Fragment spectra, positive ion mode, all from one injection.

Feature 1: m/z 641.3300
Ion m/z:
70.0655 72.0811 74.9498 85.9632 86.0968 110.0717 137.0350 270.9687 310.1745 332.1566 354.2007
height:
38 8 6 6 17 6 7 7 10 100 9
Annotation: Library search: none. No formula scored well. Low-mass fragments fit 86.0968 C5H12N+, 72.0811 C4H10N+, 70.0655 C4H8N+. Possible markers: 86.0968 (leucine or isoleucine immonium), 70.0655 (proline immonium). It comes off at 1.9 min.

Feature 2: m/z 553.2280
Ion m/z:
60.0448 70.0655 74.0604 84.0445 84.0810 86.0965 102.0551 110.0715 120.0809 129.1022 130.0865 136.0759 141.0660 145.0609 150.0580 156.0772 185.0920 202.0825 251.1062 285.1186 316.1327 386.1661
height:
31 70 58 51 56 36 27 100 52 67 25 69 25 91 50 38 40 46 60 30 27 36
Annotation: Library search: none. No formula scored well. Low-mass fragments fit 145.0609 C5H9N2O3+, 141.0660 C6H9N2O2+, 136.0759 C8H10NO+, 130.0865 C6H12NO2+, 120.0809 C8H10N+, 110.0715 C5H8N3+, 102.0551 C4H8NO2+, 86.0965 C5H12N+, 84.0810 C5H10N+, 84.0445 C4H6NO+, 74.0604 C3H8NO+, 70.0655 C4H8N+, 60.0448 C2H6NO+. Possible markers: 136.0759 (tyrosine immonium), 120.0809 (phenylalanine immonium), 110.0715 (histidine immonium). It comes off at 0.5 min.

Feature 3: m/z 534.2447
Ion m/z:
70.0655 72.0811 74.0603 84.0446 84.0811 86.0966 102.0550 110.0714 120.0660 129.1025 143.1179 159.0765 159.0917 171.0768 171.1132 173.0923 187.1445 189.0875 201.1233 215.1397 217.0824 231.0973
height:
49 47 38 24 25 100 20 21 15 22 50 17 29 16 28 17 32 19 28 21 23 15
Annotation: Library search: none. Candidate ion formulas, none certain: C26H36N3O9+ 0.22. Low-mass fragments fit 173.0923 C7H13N2O3+, 171.1132 C8H15N2O2+, 171.0768 C7H11N2O3+, 159.0917 C10H11N2+, 159.0765 C6H11N2O3+, 143.1179 C7H15N2O+, 120.0660 C4H10NO3+, 110.0714 C5H8N3+, 102.0550 C4H8NO2+, 86.0966 C5H12N+, 84.0811 C5H10N+, 84.0446 C4H6NO+, 74.0603 C3H8NO+, 72.0811 C4H10N+, 70.0655 C4H8N+. Possible markers: 159.0917 (tryptophan immonium), 110.0714 (histidine immonium), 86.0966 (leucine or isoleucine immonium). It comes off at 0.7 min.

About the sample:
Sample origin: Mus musculus
Acquired on: Q Exactive
Sample: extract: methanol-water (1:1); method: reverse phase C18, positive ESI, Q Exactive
Study: ABX 3D Mouse Plates 1-16
MassIVE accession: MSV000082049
